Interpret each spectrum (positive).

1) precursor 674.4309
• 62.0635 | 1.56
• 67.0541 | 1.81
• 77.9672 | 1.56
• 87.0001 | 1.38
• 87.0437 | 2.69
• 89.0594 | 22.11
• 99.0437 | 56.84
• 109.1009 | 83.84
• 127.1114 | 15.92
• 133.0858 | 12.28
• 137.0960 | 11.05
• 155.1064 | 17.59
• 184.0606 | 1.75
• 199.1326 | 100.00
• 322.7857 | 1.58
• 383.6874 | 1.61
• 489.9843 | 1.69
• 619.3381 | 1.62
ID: Tentative formulas, best first: C31H64NO14+ (85% of fragment height). The first would be C31H60O14 as [M+NH4]+. Assuming C31H64NO14+: fragment formulas: 199.1326 C11H19O3+, 155.1064 C9H15O2+, 137.0960 C9H13O+, 133.0858 C6H13O3+, 127.1114 C8H15O+, 109.1009 C8H13+, 99.0437 C5H7O2+, 89.0594 C4H9O2+. Retention 12.5 min.

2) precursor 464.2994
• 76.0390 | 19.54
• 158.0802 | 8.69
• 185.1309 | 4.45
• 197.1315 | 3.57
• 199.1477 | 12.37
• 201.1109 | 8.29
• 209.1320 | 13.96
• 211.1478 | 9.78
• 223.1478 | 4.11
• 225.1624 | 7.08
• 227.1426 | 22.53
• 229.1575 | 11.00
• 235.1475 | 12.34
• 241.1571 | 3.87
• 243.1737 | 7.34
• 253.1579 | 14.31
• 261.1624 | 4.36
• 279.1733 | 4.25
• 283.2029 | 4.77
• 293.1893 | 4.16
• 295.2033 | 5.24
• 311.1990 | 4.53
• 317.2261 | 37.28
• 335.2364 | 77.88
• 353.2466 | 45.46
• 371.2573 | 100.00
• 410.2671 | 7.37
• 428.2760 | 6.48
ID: [M+H]+ of C26H41NO6; a weak lead is 7-oxo-glycodeoxycholate, CC(CCC(=O)NCC(=O)O)C1CCC2C3C(=O)CC4CC(O)CCC4(C)C3CC(O)C12C or something close to it. Likely class: Steroids and steroid derivatives. Retention 12.6 min.
Fragment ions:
  76.0390 C2H6NO2+
  158.0802 C7H12NO3+
  199.1477 C15H19+
  201.1109 C10H17O4+
  209.1320 C16H17+
  211.1478 C16H19+
  223.1478 C17H19+
  225.1624 C17H21+
  227.1426 C16H19O+
  229.1575 C16H21O+
  235.1475 C18H19+
  243.1737 C17H23O+
  253.1579 C18H21O+
  317.2261 C24H29+
  335.2364 C24H31O+
  353.2466 C24H33O2+
  371.2573 C24H35O3+
  410.2671 C26H36NO3+
Chance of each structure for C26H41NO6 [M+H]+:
  7-oxo-glycodeoxycholate, CC(CCC(=O)NCC(=O)O)C1CCC2C3C(=O)CC4CC(O)CCC4(C)C3CC(O)C12C: 0.29
  none of these: 0.71

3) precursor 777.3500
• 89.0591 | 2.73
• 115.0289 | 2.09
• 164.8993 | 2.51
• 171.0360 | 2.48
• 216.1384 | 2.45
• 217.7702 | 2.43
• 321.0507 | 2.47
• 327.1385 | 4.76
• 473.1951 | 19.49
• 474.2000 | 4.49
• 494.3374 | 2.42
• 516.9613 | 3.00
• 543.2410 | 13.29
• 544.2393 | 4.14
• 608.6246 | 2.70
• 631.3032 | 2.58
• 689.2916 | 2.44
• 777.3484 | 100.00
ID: Best ion formula, uncertain: C34H58NaO18+. Another ion of the same compound would help confirm this. Retention 12.7 min.

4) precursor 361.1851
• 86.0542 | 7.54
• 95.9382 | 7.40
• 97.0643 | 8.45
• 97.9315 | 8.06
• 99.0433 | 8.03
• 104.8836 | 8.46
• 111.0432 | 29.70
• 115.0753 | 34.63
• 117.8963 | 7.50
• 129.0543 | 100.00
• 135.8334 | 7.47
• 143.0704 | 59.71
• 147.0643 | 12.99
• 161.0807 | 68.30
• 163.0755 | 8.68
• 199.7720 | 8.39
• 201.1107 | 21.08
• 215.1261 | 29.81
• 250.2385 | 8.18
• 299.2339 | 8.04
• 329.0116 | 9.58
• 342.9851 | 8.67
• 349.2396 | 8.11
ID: Likely formula C17H28O8 ([M+H]+, ion C17H29O8+). A better scan would help confirm this. Retention 12.7 min.
Fragment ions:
  97.0643 C6H9O+
  99.0433 C5H7O2+
  111.0432 C6H7O2+
  115.0753 C6H11O2+
  129.0543 C6H9O3+
  143.0704 C7H11O3+
  147.0643 C6H11O4+
  161.0807 C7H13O4+
  163.0755 C10H11O2+
  201.1107 C10H17O4+

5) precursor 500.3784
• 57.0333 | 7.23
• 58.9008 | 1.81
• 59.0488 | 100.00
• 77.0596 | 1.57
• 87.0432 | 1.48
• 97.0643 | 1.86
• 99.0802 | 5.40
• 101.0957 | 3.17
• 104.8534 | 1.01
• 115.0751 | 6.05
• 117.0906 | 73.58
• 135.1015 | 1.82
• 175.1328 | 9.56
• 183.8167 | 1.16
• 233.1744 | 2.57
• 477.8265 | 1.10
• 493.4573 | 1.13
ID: [M+NH4]+ of C24H50O9, probably PPG (8), CC(O)COC(C)COC(C)COC(C)COC(C)COC(C)COC(C)COC(C)CO. Likely class: Organooxygen compounds. Retention 12.7 min.
Fragment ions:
  57.0333 C3H5O+
  59.0488 C3H7O+
  99.0802 C6H11O+
  115.0751 C6H11O2+
  117.0906 C6H13O2+
  175.1328 C9H19O3+
Chance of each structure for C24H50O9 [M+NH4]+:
  PPG (8), CC(O)COC(C)COC(C)COC(C)COC(C)COC(C)COC(C)COC(C)CO: 0.72
  CC(O)COC(C)COC(C)COC(C)COCC(C)OCC(C)OCC(C)OCC(C)O: 0.06
  none of these: 0.22

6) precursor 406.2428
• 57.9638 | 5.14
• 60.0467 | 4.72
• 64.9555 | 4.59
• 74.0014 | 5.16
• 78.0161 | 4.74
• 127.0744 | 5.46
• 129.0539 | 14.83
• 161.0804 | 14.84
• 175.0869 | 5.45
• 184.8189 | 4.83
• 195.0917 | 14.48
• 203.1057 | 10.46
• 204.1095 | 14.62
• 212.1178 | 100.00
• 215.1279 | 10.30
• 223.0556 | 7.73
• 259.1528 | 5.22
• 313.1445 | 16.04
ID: Small ions: 161.0804 C7H13O4+, 129.0539 C6H9O3+. Retention 12.7 min.

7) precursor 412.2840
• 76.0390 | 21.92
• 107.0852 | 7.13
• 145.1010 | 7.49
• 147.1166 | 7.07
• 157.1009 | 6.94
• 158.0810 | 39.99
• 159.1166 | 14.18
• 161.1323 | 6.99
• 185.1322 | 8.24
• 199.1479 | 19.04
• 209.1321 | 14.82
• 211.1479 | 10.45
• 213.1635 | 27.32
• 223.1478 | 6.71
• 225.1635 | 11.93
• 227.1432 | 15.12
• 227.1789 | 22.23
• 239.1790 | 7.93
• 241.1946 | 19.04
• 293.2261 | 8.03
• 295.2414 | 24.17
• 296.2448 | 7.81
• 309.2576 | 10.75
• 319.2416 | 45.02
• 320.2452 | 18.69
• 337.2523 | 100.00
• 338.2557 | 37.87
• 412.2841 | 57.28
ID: Likely formula C26H41NO5 ([M+H-2H2O]+, ion C26H38NO3+). Likely class: Steroids and steroid derivatives. Retention 12.9 min.
Fragment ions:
  76.0390 C2H6NO2+
  107.0852 C8H11+
  145.1010 C11H13+
  147.1166 C11H15+
  157.1009 C12H13+
  158.0810 C7H12NO3+
  159.1166 C12H15+
  161.1323 C12H17+
  185.1322 C14H17+
  199.1479 C15H19+
  209.1321 C16H17+
  211.1479 C16H19+
  213.1635 C16H21+
  223.1478 C17H19+
  225.1635 C17H21+
  227.1432 C16H19O+
  227.1789 C17H23+
  239.1790 C18H23+
  241.1946 C18H25+
  293.2261 C22H29+
  295.2414 C22H31+
  309.2576 C23H33+
  319.2416 C24H31+
  337.2523 C24H33O+
  412.2841 C26H38NO3+ precursor

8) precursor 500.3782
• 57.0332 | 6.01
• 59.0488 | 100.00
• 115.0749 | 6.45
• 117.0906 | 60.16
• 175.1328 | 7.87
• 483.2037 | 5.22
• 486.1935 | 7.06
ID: [M+NH4]+ of C24H50O9, probably PPG (8), CC(O)COC(C)COC(C)COC(C)COC(C)COC(C)COC(C)COC(C)CO. Likely class: Organooxygen compounds. Retention 13.0 min.
Fragment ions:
  57.0332 C3H5O+
  59.0488 C3H7O+
  115.0749 C6H11O2+
  117.0906 C6H13O2+
  175.1328 C9H19O3+
Chance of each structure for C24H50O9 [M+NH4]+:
  PPG (8), CC(O)COC(C)COC(C)COC(C)COC(C)COC(C)COC(C)COC(C)CO: 0.72
  CC(O)COC(C)COC(C)COC(C)COCC(C)OCC(C)OCC(C)OCC(C)O: 0.06
  none of these: 0.22

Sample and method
MS platform: Q Exactive
Run type: blank
Dataset: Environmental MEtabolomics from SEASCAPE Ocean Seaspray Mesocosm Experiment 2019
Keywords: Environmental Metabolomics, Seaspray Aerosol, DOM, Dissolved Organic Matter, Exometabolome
